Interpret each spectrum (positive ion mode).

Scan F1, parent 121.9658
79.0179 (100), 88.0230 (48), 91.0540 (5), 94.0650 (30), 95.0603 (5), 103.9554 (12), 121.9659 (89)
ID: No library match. No confident formula. Losses from the precursor: H2O to 103.9554. Eluted at 584 s.

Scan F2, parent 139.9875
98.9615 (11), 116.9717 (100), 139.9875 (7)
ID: Likely inorganic or metal-containing ion. Estimated probability 0.80. Eluted at 541 s.

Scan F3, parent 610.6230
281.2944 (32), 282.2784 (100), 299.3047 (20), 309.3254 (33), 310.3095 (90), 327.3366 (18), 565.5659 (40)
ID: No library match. Tentative formulas, best first: C38H80N3O2+ 0.81. Top candidate: [M+H]+ of C38H79N3O2. Assuming C38H80N3O2+: main product ions: 565.5659 C36H73N2O2+, 327.3366 C20H43N2O+, 310.3095 C20H40NO+, 309.3254 C20H41N2+, 299.3047 C18H39N2O+, 282.2784 C18H36NO+, 281.2944 C18H37N2+. Losses from the precursor: C2H7N to 565.5659. Eluted at 478 s.

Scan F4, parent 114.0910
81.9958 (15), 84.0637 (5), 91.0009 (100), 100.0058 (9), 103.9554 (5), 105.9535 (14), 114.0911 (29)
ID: Ion formula C6H12NO+; adduct and structure open. This scan alone may not settle the call. Much of the strong signal is not assigned to this ion. Eluted at 584 s.

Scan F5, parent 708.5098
327.0768 (12, C19H16ClO3+), 383.1402 (27, C23H24ClO3+), 439.2025 (53, C27H32ClO3+), 495.2650 (100, C31H40ClO3+), 551.3273 (49, C35H48ClO3+), 607.3901 (47, C39H56ClO3+), 663.4527 (33, C43H64ClO3+)
ID: Tentative composition C45H71ClNO3+. This scan alone may not settle the call. Estimated probability 0.76. Eluted at 517 s.

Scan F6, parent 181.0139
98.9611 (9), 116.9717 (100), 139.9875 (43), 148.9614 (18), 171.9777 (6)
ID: Likely inorganic or metal-containing ion. Estimated probability 0.80. Eluted at 556 s.

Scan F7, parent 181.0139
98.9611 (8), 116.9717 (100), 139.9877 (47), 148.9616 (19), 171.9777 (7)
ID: Likely inorganic or metal-containing ion. Estimated probability 0.80. Eluted at 578 s.

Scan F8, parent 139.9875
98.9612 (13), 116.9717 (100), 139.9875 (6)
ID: Likely inorganic or metal-containing ion. Estimated probability 0.80. Eluted at 504 s.

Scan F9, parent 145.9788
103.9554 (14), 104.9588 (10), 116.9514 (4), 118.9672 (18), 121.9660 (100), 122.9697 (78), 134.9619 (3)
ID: Likely inorganic or metal-containing ion. Estimated probability 0.80. Eluted at 585 s.

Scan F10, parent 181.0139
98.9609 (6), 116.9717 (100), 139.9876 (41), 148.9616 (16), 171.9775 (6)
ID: Likely inorganic or metal-containing ion. Estimated probability 0.80. Eluted at 518 s.

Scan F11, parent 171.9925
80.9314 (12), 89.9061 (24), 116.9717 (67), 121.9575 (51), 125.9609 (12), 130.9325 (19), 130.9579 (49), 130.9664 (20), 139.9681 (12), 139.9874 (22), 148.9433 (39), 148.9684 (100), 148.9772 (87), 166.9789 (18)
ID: Likely inorganic or metal-containing ion. Estimated probability 0.80. Eluted at 584 s.

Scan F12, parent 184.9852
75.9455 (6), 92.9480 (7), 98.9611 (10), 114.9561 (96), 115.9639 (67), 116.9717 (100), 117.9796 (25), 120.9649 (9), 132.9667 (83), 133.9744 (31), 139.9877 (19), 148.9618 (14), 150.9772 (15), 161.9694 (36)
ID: Likely inorganic or metal-containing ion. Estimated probability 0.80. Eluted at 502 s.

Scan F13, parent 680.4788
327.0774 (13, C18H16O4P+), 383.1398 (29, C22H24O4P+), 439.2024 (52, C26H32O4P+), 495.2649 (100, C30H40O4P+), 551.3271 (55, C34H48O4P+), 607.3901 (53, C38H56O4P+), 663.4529 (31, C42H64O4P+)
ID: [M+NH4]+ of C42H63O4P, probably Tris(2,4-di-tert-butylphenyl)phosphate, CC(C)(C)c1ccc(OP(=O)(Oc2ccc(C(C)(C)C)cc2C(C)(C)C)Oc2ccc(C(C)(C)C)cc2C(C)(C)C)c(C(C)(C)C)c1. Likely class: Organic phosphoric acids and derivatives. Estimated probability 0.84. Eluted at 518 s.
Candidates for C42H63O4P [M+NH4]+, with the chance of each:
- 84% Tris(2,4-di-tert-butylphenyl)phosphate, CC(C)(C)c1ccc(OP(=O)(Oc2ccc(C(C)(C)C)cc2C(C)(C)C)Oc2ccc(C(C)(C)C)cc2C(C)(C)C)c(C(C)(C)C)c1
- 16% other

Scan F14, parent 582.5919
281.2944 (35, C18H37N2+), 282.2785 (100, C18H36NO+), 299.3048 (25, C18H39N2O+), 537.5346 (24, C34H69N2O2+)
ID: Tentatively N-[2-(hexadecanoylamino)ethyl]octadecanamide, CCCCCCCCCCCCCCCCCC(=O)NCCNC(=O)CCCCCCCCCCCCCCC or a related isomer (C36H72N2O2, [M+NH4]+). Estimated probability 0.65. Eluted at 560 s.
Candidates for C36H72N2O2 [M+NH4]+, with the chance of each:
- 65% N-[2-(hexadecanoylamino)ethyl]octadecanamide, CCCCCCCCCCCCCCCCCC(=O)NCCNC(=O)CCCCCCCCCCCCCCC
- 35% other

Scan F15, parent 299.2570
81.0699 (44, C6H9+), 83.0855 (86, C6H11+), 95.0854 (46, C7H11+), 97.1011 (100, C7H13+), 109.1011 (34, C8H13+), 111.1167 (49, C8H15+), 121.1010 (29, C9H13+), 123.1165 (22, C9H15+), 133.1009 (30, C10H13+), 147.1166 (36, C11H15+), 149.1322 (22, C11H17+), 175.1479 (25), 245.2261 (58, C18H29+), 263.2365 (49, C18H31O+)
ID: C18H35O3+; most likely C18H34O3 as [M+H]+. No structure assigned. Estimated probability 0.79. Eluted at 475 s.
Candidates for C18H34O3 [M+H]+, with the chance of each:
- 31% FA 18:1+1O, CCCCCCCCC1OC1CCCCCCCC(=O)O
- 5% 10-Oxooctadecanoic acid, CCCCCCCCC(=O)CCCCCCCCC(=O)O
- 4% 12-Oxooctadecanoic acid, CCCCCCC(=O)CCCCCCCCCCC(=O)O
- 60% other

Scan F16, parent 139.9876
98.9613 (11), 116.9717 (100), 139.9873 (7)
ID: Likely inorganic or metal-containing ion. Estimated probability 0.80. Eluted at 552 s.

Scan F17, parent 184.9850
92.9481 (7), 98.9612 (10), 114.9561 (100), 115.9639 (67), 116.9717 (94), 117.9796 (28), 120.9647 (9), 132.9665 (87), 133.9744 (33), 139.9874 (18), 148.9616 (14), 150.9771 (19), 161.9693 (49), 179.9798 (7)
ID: Likely inorganic or metal-containing ion. Estimated probability 0.80. Eluted at 549 s.

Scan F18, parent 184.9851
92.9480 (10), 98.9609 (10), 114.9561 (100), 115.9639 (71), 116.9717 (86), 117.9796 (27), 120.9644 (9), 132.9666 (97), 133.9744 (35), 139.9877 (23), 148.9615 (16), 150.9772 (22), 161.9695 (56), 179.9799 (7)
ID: Likely inorganic or metal-containing ion. Estimated probability 0.80. Eluted at 523 s.

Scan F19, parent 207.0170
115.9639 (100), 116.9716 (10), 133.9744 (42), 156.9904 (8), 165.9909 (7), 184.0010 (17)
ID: Likely inorganic or metal-containing ion. This scan alone may not settle the call. Estimated probability 0.78. Eluted at 577 s.

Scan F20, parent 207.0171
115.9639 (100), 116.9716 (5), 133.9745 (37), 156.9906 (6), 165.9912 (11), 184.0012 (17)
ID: Likely inorganic or metal-containing ion. This scan alone may not settle the call. Estimated probability 0.78. Eluted at 551 s.

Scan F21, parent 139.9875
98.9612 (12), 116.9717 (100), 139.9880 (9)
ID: Likely inorganic or metal-containing ion. Estimated probability 0.80. Eluted at 473 s.

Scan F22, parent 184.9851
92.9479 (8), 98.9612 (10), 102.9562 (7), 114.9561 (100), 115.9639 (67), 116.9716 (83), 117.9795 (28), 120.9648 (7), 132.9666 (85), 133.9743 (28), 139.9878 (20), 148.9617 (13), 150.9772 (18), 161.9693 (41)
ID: Likely inorganic or metal-containing ion. Estimated probability 0.80. Eluted at 481 s.

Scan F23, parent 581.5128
81.0699 (87, C6H9+), 83.0855 (99, C6H11+), 95.0854 (74, C7H11+), 97.1011 (100, C7H13+), 109.1011 (57, C8H13+), 111.1166 (55, C8H15+), 121.1012 (45, C9H13+), 123.1163 (37, C9H15+), 133.1009 (36, C10H13+), 135.1164 (45, C10H15+), 149.1324 (44, C11H17+), 245.2261 (75, C18H29+), 263.2361 (98, C18H31O+), 283.2625 (40, C18H35O2+)
ID: Tentative composition C36H69O5+. Estimated probability 0.72. Eluted at 473 s.

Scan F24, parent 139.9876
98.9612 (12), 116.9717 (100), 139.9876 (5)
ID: Likely inorganic or metal-containing ion. This scan alone may not settle the call. Estimated probability 0.78. Eluted at 585 s.

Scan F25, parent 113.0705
83.0604 (46, C4H7N2+), 103.9554 (5), 113.0707 (100, C5H9N2O+ precursor)
ID: C5H9N2O+; most likely C5H8N2O as [M+H]+. No structure assigned. Estimated probability 0.85. Eluted at 583 s.

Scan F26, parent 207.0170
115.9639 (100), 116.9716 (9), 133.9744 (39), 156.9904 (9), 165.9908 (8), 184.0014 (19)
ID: Likely inorganic or metal-containing ion. This scan alone may not settle the call. Estimated probability 0.78. Eluted at 477 s.

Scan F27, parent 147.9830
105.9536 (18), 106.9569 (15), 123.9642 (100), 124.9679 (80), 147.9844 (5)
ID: Likely inorganic or metal-containing ion. Estimated probability 0.80. Eluted at 584 s.

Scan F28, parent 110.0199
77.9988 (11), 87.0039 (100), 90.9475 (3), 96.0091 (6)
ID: Likely magnesium adduct ion: MgC2H4N3O+. This scan alone may not settle the call. Estimated probability 0.90. Eluted at 585 s.

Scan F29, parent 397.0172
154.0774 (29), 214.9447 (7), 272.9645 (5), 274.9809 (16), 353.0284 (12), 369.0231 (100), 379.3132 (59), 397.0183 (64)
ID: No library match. No confident formula. Losses from the precursor: CO to 369.0231, CO2 to 353.0284. Eluted at 583 s.

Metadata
Organism or sample type: Homo sapiens
Instrument: Q Exactive
Method: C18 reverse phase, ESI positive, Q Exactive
Clinical group: no disease reported
Extract: methanol-water (1:1)
Material: tooth powder
Dataset: phase2 1000 teeth
